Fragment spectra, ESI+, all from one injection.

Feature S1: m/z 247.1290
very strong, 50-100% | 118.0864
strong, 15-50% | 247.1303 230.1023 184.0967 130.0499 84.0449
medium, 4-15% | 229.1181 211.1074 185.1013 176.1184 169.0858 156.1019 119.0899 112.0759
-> Precursor loses NH3 to 230.1023, C5H7NO3 to 118.0864. Fragment formulas: 184.0967 C9H14NO3+, 118.0864 C5H12NO2+, 84.0449 C4H6NO+. Tentatively gamma-glutamylvaline, CC(C)C(NC(=O)CCC(N)C(=O)O)C(=O)O (C10H18N2O5, [M+H]+). Class: Carboxylic acids and derivatives. It comes off at 0.5 min.
Chance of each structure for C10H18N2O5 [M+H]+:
  70% gamma-glutamylvaline, CC(C)C(NC(=O)CCC(N)C(=O)O)C(=O)O
  8% 2-amino-5-[[(1S)-1-carboxybutyl]amino]-5-oxopentanoic acid, CCCC(NC(=O)CCC(N)C(=O)O)C(=O)O
  22% not listed

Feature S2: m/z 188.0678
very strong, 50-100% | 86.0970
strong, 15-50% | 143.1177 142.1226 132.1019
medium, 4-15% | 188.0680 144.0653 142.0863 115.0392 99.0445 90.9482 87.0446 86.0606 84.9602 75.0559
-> The ion is C9H11NNaO2+. Another ion of the same compound would help confirm this. Some main peaks are unassigned, so the spectrum may be mixed. It comes off at 0.5 min.

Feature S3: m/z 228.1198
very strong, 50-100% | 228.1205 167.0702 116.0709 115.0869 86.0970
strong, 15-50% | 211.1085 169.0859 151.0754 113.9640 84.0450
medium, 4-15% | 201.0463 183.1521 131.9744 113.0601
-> The ion is C9H19NNaO4+. Another ion of the same compound would help confirm this. It comes off at 0.6 min.

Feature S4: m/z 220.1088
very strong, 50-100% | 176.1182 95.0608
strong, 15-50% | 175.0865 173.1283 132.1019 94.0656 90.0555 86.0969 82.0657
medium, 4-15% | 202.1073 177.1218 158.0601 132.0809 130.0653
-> Precursor loses CO2 to 176.1182, CH3NO to 175.0865. Fragments: 176.1182 C10H14N3+, 175.0865 C10H11N2O+, 95.0608 C5H7N2+, 94.0656 C6H8N+. C11H14N3O2+; most likely C11H13N3O2 as [M+H]+. No structure assigned. It comes off at 0.6 min.

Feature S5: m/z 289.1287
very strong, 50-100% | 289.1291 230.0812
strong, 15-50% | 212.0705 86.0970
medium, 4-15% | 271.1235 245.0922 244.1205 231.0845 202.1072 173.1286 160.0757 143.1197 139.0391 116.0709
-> Tentative composition C14H17N4O3+. This scan alone may not settle the call. It comes off at 0.6 min.

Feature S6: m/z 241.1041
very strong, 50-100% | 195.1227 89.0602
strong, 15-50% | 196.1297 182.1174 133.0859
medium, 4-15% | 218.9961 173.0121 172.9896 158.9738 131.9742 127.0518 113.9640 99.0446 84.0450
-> Low-mass fragments fit 133.0859 C6H13O3+, 99.0446 C5H7O2+, 89.0602 C4H9O2+. It comes off at 0.5 min.

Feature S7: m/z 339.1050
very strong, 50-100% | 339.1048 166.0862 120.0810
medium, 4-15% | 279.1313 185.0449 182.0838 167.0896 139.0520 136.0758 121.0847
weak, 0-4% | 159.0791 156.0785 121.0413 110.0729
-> Low-mass fragments fit 136.0758 C8H10NO+, 120.0810 C8H10N+. It comes off at 0.6 min.

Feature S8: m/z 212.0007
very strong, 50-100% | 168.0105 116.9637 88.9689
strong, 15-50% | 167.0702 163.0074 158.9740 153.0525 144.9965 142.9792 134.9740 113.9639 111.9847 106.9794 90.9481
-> Reads as iron adduct ion (FeC7H10NO3+). It comes off at 0.6 min.

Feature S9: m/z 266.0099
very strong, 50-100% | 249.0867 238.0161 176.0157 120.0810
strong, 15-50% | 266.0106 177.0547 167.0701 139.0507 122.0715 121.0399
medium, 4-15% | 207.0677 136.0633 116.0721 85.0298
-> Precursor loses CO to 238.0161. It comes off at 0.6 min.

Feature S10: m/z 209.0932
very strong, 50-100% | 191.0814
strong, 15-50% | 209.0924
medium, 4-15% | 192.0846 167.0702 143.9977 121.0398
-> Reads as calcium adduct ion (CaC7H18N2ONa+). It comes off at 0.5 min.

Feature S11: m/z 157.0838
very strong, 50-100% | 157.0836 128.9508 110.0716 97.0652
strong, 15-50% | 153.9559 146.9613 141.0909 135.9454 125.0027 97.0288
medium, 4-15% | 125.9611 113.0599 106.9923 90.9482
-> Tentative composition C6H14NaO3+. The call may need more than this one scan. Some main peaks are unassigned, so the spectrum may be mixed. It comes off at 0.7 min.

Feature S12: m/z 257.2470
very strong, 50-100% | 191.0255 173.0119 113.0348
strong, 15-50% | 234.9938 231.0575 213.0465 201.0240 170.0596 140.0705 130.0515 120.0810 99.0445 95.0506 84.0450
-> Unknown. It comes off at 0.5 min.

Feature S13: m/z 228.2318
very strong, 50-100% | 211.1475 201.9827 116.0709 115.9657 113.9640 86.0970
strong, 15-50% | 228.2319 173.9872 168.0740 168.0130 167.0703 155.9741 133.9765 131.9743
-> Likely inorganic or metal-containing ion. This scan alone may not settle the call. It comes off at 0.5 min.

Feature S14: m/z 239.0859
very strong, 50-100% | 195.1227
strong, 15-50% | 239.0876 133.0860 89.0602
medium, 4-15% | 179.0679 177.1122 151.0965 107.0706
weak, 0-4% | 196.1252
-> Not annotated. It comes off at 0.6 min.

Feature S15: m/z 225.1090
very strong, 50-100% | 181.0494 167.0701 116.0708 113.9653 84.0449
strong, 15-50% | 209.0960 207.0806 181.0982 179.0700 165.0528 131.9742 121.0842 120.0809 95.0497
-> Low-mass fragments fit 116.0708 C5H10NO2+. It comes off at 0.7 min.

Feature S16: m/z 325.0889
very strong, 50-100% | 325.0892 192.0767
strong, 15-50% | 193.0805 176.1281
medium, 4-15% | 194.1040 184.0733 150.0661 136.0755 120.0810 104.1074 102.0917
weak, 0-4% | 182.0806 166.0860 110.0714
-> Tentative composition C13H18NaO8+. This scan alone may not settle the call. It comes off at 0.5 min.

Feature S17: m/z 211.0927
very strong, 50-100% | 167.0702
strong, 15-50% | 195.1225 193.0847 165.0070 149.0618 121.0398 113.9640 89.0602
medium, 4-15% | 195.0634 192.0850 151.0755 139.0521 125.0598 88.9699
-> Low-mass fragments fit 89.0602 C4H9O2+. It comes off at 0.6 min.

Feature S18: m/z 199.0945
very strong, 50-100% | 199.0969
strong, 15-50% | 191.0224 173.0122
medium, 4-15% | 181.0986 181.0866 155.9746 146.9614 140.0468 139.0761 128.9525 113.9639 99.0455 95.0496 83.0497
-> Not annotated. It comes off at 0.5 min.

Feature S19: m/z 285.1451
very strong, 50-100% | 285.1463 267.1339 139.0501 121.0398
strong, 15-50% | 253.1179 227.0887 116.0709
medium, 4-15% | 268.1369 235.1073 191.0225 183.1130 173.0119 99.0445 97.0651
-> Precursor loses H2O to 267.1339. Ranked ion formulas (unconfirmed): C13H21N2O5+ (61% of fragment height). Top candidate: [M+H]+ of C13H20N2O5. If C13H21N2O5+: assigned ions: 267.1339 C13H19N2O4+, 121.0398 C6H5N2O+. It comes off at 0.6 min.

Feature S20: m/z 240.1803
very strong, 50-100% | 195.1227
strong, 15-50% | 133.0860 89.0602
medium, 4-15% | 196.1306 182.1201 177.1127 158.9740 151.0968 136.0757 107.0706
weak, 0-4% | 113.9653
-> Precursor loses C2H7N to 195.1227. Fragments: 195.1227 C8H19O5+, 177.1127 C8H17O4+, 89.0602 C4H9O2+. [M+NH4]+ of C10H22O5, probably 3,6,9,12-Tetraoxatetradecan-1-ol, CCOCCOCCOCCOCCO. It comes off at 0.5 min.
Chance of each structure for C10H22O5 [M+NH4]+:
  71% 3,6,9,12-Tetraoxatetradecan-1-ol, CCOCCOCCOCCOCCO
  29% not listed

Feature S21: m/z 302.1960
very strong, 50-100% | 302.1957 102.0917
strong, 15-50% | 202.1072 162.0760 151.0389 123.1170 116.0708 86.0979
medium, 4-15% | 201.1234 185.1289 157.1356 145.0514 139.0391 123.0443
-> Fragment formulas: 202.1072 C9H16NO4+, 102.0917 C5H12NO+. Tentative composition C15H28NO5+. It comes off at 0.6 min.
Chance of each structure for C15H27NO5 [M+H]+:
  41% CC1(C)CC(O)CC(C)(C)N1CCOC(=O)CCC(=O)O
  8% CC1(C)CC(OC(=O)CCC(=O)O)CC(C)(C)N1CCO
  51% not listed

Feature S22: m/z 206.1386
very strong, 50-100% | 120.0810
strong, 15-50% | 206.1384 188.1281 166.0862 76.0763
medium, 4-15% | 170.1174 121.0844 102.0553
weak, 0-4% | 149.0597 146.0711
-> Precursor loses H2O to 188.1281. Assigned ions: 188.1281 C9H18NO3+, 120.0810 C8H10N+, 102.0553 C4H8NO2+, 76.0763 C3H10NO+. [M+H]+ of C9H19NO4, probably Dexpanthenol, CC(C)(CO)C(O)C(=O)NCCCO. It comes off at 0.6 min.
Chance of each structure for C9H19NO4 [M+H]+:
  74% Dexpanthenol, CC(C)(CO)C(O)C(=O)NCCCO
  26% not listed

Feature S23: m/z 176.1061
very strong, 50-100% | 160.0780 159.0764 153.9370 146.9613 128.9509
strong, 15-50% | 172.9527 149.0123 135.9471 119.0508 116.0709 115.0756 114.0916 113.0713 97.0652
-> Tentative composition C11H14NO+. This scan alone may not settle the call. Some main peaks are unassigned, so the spectrum may be mixed. It comes off at 0.5 min.

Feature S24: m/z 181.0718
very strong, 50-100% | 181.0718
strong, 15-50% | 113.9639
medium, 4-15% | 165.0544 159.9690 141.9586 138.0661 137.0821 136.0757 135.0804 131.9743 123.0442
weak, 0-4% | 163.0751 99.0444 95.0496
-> Precursor loses HNCO to 138.0661, CO2 to 137.0821. Peaks explained: 138.0661 C6H8N3O+, 137.0821 C6H9N4+. Tentative composition C7H9N4O2+. It comes off at 0.7 min.

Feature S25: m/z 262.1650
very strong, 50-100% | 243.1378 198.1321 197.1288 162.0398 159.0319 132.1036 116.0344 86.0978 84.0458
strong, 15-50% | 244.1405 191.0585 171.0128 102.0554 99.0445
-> Low-mass fragments fit 116.0344 C4H6NO3+, 102.0554 C4H8NO2+, 99.0445 C5H7O2+. It comes off at 0.7 min.

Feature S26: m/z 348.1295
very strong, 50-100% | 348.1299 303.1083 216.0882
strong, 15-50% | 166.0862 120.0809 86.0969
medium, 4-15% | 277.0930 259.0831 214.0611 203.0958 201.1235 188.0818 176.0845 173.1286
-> Precursor loses CH3NO to 303.1083, C5H8O4 to 216.0882. Tentatively Kinetin Riboside, OCC1OC(n2cnc3c(NCc4ccco4)ncnc32)C(O)C1O (C15H17N5O5, [M+H]+). It comes off at 0.6 min.
Chance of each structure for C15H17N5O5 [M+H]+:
  53% Kinetin Riboside, OCC1OC(n2cnc3c(NCc4ccco4)ncnc32)C(O)C1O
  47% not listed

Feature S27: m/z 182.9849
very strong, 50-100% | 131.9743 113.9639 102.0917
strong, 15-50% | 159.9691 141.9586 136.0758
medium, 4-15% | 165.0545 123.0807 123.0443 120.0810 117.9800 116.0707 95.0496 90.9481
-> Reads as iron adduct ion (FeC5H7N2O2+). It comes off at 0.6 min.

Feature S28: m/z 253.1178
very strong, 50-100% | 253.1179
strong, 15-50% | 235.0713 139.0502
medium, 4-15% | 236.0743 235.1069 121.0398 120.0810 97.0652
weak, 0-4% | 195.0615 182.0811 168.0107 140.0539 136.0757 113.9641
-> Precursor loses H2O to 235.1069. C12H17N2O4+; most likely C12H16N2O4 as [M+H]+. No structure assigned. This scan alone may not settle the call. It comes off at 0.6 min.

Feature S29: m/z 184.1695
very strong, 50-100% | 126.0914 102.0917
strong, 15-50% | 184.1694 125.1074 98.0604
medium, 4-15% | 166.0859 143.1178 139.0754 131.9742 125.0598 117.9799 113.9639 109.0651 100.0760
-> Fragments: 126.0914 C7H12NO+, 102.0917 C5H12NO+. Tentative composition C11H22NO+. It comes off at 0.7 min.

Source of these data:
Organism or sample type: Homo sapiens
Instrument: Q Exactive
Preparation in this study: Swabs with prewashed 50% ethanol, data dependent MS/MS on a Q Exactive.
Sample metadata: extract: 50% ethanol swab; material: skin or object surface swab
Title: MS Group 4 Person 4.1 through 4.4
